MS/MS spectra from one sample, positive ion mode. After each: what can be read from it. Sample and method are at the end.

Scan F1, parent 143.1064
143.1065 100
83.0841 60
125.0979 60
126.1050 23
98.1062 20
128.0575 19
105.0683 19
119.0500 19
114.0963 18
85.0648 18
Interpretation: C8H15O2+; most likely C8H14O2 as [M+H]+. No structure assigned. RT = 234 s

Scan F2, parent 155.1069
155.1068 100 C9H15O2+ (precursor)
95.0853 50 C7H11+ (loss of C2H4O2)
137.0952 30 C9H13O+ (loss of H2O)
119.0869 26
109.0999 23
127.1124 19 C8H15O+ (loss of CO)
93.0688 18 C7H9+ (loss of C2H6O2)
91.0506 14
85.0273 8 C4H5O2+ (loss of C5H10)
113.0574 8
Interpretation: C9H15O2+; most likely C9H14O2 as [M+H]+. No structure assigned. (p = 0.88). RT = 235 s.
Ranked candidates for C9H14O2 [M+H]+: 5-pent-1-enyloxolan-2-one, CCCC=CC1CCC(=O)O1, p=7%; 5-(3-methylbut-1-enyl)oxolan-2-one, CC(C)C=CC1CCC(=O)O1, p=4%; other, p=89%

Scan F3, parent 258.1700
258.1701 100 C13H24NO4+ (precursor)
155.1061 69 C9H15O2+ (loss of C4H9NO2)
104.0706 49 C4H10NO2+ (loss of C9H14O2)
240.1589 28 C13H22NO3+ (loss of H2O)
156.1112 16
110.1056 13
95.0852 12 C7H11+ (loss of C6H13NO4)
109.1015 11 C8H13+ (loss of C5H11NO4)
113.0614 10
127.0699 9
Interpretation: C13H24NO4+; most likely C13H23NO4 as [M+H]+. No structure assigned. (p = 0.82). RT = 236 s

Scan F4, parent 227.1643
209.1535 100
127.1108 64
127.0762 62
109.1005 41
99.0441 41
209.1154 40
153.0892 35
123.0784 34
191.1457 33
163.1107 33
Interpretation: Ion formula C13H23O3+; adduct and structure open. RT = 238 s

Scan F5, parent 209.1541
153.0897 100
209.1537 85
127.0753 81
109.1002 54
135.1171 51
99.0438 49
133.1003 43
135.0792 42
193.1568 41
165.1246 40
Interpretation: Ion formula C13H21O2+; adduct and structure open. This scan alone may not settle the call. RT = 239 s

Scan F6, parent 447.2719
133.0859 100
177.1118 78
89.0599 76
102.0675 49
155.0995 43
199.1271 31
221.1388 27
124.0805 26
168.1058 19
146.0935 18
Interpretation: Small ions: 89.0599 C4H9O2+. Commonly read as 89.0599 (polyethylene glycol unit), though other structures fit. RT = 245 s

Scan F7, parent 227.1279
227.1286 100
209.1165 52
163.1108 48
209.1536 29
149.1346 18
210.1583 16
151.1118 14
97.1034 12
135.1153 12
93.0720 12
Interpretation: Ion formula C12H19O4+; adduct and structure open. RT = 246 s

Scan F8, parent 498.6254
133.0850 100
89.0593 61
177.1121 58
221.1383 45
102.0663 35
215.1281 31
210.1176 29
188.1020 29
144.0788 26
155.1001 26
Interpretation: Small ions: 89.0593 C4H9O2+. Commonly read as 89.0593 (polyethylene glycol unit), though other structures fit. RT = 249 s

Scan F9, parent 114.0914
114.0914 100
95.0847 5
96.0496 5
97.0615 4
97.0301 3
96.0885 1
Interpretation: Ion formula C6H12NO+; adduct and structure open. RT = 260 s

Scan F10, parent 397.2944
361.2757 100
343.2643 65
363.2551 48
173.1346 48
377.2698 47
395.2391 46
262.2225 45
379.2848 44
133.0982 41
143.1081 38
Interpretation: Ion formula C23H41O5+; adduct and structure open. Some main peaks are unassigned, so the spectrum may be mixed. RT = 261 s

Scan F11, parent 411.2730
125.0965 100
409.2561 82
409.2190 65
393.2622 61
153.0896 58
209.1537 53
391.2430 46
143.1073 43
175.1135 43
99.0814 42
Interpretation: Ion formula probably C23H39O6+. This scan alone may not settle the call. RT = 266 s

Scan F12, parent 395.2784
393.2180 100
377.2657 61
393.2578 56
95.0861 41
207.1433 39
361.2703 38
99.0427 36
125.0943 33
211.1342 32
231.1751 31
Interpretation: Ion formula probably C23H39O5+. This scan alone may not settle the call. RT = 267 s

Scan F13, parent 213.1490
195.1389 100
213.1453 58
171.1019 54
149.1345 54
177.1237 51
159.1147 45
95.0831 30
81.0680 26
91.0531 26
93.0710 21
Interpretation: Precursor loses H2O to 195.1389, C3H6 to 171.1019. Small ions: 93.0710 C7H9+. RT = 272 s

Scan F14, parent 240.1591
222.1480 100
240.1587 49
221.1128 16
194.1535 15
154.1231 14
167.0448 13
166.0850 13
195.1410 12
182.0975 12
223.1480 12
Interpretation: C13H22NO3+; most likely C13H21NO3 as [M+H]+. No structure assigned. RT = 278 s

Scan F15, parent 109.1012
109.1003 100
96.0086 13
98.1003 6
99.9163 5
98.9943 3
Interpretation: Ion formula C8H13+; adduct and structure open. Possibly formed in the source. RT = 284 s

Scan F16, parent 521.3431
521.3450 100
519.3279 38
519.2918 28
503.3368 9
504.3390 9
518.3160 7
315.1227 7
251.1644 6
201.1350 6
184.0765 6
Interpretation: No annotation. RT = 295 s

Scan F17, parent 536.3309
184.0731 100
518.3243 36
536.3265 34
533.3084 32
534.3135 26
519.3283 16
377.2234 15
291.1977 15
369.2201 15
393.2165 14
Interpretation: No confident match or formula. RT = 299 s

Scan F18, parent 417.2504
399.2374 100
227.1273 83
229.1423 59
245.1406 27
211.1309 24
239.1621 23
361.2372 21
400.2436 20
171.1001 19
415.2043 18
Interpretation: Formula candidates: C22H33N4O4+ (79% of fragment height). RT = 301 s

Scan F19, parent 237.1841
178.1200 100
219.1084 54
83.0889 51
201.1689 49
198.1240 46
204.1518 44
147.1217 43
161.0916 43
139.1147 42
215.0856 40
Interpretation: No annotation. RT = 312 s

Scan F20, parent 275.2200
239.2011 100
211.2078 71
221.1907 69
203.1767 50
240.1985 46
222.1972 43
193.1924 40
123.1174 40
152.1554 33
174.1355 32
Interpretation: Ion formula probably C15H31O4+. This scan alone may not settle the call. Some main peaks are unassigned, so the spectrum may be mixed. RT = 316 s

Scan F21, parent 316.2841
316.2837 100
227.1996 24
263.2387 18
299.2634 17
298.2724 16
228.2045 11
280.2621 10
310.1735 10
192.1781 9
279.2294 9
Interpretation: Ion formula C18H38NO3+; adduct and structure open. RT = 323 s

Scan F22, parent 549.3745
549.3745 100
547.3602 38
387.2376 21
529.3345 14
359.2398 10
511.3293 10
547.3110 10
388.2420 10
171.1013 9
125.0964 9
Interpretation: Unknown. RT = 323 s

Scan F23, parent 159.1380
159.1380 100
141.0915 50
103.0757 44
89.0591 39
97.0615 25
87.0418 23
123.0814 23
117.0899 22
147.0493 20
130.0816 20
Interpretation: C9H19O2+; most likely C9H18O2 as [M+H]+. No structure assigned. RT = 327 s

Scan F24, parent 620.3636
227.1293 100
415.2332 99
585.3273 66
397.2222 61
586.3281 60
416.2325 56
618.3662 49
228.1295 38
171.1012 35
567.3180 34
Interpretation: Precursor loses H2O + NH3 to 585.3273. RT = 336 s

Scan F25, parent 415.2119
119.0852 100 C9H11+
415.2116 26 C24H31O6+ (precursor)
135.0793 23 C9H11O+
413.2833 14
120.0887 11
227.1263 10 C12H19O4+ (loss of C12H12O2)
135.1177 7 C10H15+
107.0831 6
228.1324 6
171.1058 6
Interpretation: C24H31O6+; most likely C24H30O6 as [M+H]+. No structure assigned. (p = 0.82). RT = 337 s

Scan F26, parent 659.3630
453.2503 100 C24H37O8+
227.1274 99 C12H19O4+
415.2285 82
623.3426 78 C33H51O11+ (loss of 2 H2O)
245.1382 68 C12H21O5+
471.2615 66 C24H39O9+ (loss of C9H16O4)
209.1176 50 C12H17O3+
397.2206 48 C21H33O7+
117.0895 41
641.3368 35
Interpretation: Ion formula probably C33H55O13+. This scan alone may not settle the call. (p = 0.70). RT = 337 s

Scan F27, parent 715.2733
177.0542 100 C10H9O3+
327.1601 16 C20H23O4+
178.0576 11
203.1085 9
227.1231 9
145.0270 8
591.2297 7
247.0623 7
205.0470 7
353.0981 6
Interpretation: Tentatively COc1cc(C=CC(=O)OCC(Cc2ccc(O)c(OC)c2)C(COC(=O)C=Cc2ccc(O)c(OC)c2)Cc2ccc(O)c(OC)c2)ccc1O (C40H42O12, [M+H]+). Likely class: Dibenzylbutane lignans. This scan alone may not settle the call. (p = 0.68). RT = 340 s.
Ranked candidates for C40H42O12 [M+H]+: COc1cc(C=CC(=O)OCC(Cc2ccc(O)c(OC)c2)C(COC(=O)C=Cc2ccc(O)c(OC)c2)Cc2ccc(O)c(OC)c2)ccc1O, p=68%; COc1ccc(C=CC(=O)OCC(Cc2ccc(O)c(OC)c2)C(COC(=O)C=Cc2ccc(O)c(OC)c2)Cc2ccc(O)c(OC)c2)cc1O, p=4%; other, p=28%

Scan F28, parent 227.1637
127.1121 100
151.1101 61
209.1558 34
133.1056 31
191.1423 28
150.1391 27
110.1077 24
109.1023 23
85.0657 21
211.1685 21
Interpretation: Ion formula C13H23O3+; adduct and structure open. This scan alone may not settle the call. RT = 344 s

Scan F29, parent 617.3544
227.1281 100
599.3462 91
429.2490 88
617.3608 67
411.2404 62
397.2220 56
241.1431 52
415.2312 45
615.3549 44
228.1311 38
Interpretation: Formula candidates: C32H49N4O8+ (90% of fragment height). Precursor loses H2O to 599.3462. RT = 345 s

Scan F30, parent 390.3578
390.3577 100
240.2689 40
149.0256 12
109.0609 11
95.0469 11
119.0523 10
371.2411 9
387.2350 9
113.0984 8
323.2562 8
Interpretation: Unknown. RT = 346 s

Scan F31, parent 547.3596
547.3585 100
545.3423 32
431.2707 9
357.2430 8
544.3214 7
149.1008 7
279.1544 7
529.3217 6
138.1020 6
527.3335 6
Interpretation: Small ions: 138.1020 C7H12N3+. RT = 346 s

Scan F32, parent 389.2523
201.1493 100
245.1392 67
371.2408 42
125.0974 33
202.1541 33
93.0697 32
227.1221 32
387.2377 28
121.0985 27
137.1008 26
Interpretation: Formula candidates: C18H38NaO7+ (47% of fragment height). Precursor loses H2O to 371.2408. Small ions: 93.0697 C7H9+. RT = 350 s

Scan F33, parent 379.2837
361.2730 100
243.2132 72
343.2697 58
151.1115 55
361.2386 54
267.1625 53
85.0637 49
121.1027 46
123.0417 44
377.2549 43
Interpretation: Ion formula probably C23H39O4+. Some main peaks are unassigned, so the spectrum may be mixed. RT = 351 s

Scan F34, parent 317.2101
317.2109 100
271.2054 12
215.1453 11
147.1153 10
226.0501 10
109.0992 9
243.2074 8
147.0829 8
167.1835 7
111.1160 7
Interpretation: C20H29O3+; most likely C20H28O3 as [M+H]+. No structure assigned. RT = 354 s

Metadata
Species: Homo sapiens
Acquired on: maXis
Sample: material: house wall surface swab
Title: Amazon urbanization skin and environmental samples
